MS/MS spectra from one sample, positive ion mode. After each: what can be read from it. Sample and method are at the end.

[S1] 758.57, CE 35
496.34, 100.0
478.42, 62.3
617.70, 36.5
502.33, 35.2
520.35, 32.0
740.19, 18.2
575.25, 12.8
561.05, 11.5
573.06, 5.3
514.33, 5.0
Ion formula probably C42H81NO8P+. This scan alone may not settle the call. Retention 39.0 min.

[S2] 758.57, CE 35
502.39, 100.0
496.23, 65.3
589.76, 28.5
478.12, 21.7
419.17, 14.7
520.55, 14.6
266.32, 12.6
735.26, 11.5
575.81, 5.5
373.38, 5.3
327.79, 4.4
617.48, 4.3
Ion formula probably C42H81NO8P+. This scan alone may not settle the call. Retention 38.9 min.

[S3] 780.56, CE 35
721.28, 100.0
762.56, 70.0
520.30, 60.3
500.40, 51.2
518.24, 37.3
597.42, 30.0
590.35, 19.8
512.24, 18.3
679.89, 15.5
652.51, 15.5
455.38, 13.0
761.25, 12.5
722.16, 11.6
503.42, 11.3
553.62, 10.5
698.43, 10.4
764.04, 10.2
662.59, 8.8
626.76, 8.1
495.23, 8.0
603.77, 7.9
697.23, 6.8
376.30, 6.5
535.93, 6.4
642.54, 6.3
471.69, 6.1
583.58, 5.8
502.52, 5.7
Ion formula probably C42H80NNaO8P+. Another ion of the same compound would help confirm this. Retention 38.9 min.

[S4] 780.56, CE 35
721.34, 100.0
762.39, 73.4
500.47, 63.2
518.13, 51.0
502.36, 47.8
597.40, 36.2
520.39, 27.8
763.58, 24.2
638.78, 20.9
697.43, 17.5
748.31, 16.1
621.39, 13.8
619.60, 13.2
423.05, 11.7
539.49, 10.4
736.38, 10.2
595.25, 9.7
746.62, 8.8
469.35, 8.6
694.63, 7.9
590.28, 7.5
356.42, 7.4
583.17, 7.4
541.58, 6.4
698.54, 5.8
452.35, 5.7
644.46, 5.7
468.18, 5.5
Ion formula probably C42H80NNaO8P+. Another ion of the same compound would help confirm this. Retention 39.0 min.

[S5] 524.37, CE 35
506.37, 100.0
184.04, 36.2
Ion formula probably C26H55NO7P+. This scan alone may not settle the call. Retention 38.9 min.

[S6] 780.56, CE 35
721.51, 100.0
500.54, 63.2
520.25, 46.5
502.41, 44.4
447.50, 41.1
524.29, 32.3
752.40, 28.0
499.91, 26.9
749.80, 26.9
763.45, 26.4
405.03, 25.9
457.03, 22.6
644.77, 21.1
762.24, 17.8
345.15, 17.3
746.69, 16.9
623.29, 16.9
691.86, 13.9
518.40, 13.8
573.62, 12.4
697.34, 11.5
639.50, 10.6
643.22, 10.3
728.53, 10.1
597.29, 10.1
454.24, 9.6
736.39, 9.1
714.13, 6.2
Ion formula probably C42H80NNaO8P+. Another ion of the same compound would help confirm this. Retention 39.0 min.

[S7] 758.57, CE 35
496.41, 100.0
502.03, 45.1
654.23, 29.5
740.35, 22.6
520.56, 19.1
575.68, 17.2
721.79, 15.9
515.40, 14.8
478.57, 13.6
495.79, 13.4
Ion formula probably C42H81NO8P+. This scan alone may not settle the call. Retention 39.0 min.

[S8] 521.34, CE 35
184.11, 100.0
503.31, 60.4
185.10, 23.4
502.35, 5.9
Ion formula probably C26H51NO7P+. What was isolated is the M+1 isotope of that ion. Retention 38.9 min.

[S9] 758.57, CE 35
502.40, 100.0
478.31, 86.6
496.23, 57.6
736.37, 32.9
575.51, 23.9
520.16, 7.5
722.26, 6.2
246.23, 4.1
Ion formula probably C42H81NO8P+. This scan alone may not settle the call. Retention 38.9 min.

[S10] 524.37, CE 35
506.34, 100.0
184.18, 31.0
The ion is C26H55NO7P+. This scan alone may not settle the call. Retention 39.0 min.

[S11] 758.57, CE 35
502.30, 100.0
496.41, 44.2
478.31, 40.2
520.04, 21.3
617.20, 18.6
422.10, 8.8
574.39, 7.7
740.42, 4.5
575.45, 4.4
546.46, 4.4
Ion formula probably C42H81NO8P+. This scan alone may not settle the call. Retention 38.9 min.

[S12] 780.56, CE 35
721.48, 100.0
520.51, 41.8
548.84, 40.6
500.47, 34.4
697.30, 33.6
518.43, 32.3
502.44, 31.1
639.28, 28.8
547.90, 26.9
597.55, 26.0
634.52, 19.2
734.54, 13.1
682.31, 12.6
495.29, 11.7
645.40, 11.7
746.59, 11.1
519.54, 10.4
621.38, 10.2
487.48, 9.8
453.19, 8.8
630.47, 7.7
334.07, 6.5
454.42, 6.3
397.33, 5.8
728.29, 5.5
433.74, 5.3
Ion formula probably C42H80NNaO8P+. Retention 39.0 min.

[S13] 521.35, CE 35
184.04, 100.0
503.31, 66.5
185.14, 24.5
Ion formula probably C26H51NO7P+. What was isolated is the M+1 isotope of that ion. Retention 38.9 min.

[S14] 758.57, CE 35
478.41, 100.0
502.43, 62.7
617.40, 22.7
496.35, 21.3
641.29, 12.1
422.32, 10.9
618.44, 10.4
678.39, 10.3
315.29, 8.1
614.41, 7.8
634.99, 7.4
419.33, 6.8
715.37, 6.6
Ion formula probably C42H81NO8P+. This scan alone may not settle the call. Retention 39.0 min.

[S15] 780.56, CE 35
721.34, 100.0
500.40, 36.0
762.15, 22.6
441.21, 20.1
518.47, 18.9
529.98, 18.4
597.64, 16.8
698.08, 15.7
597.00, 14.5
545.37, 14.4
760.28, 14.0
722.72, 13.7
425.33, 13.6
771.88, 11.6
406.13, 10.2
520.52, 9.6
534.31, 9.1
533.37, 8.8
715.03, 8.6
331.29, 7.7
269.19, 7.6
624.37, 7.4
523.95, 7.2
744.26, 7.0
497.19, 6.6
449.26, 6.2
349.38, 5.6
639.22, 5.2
Ion formula probably C42H80NNaO8P+. Another ion of the same compound would help confirm this. Retention 38.9 min.

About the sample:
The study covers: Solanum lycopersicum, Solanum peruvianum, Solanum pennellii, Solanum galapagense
Acquired on: LTQ-FT (Thermo Fisher Scientific)
This injection: tissue: fruit; cultivar: LA1589; organism: Solanum pimpinellifolium
Title: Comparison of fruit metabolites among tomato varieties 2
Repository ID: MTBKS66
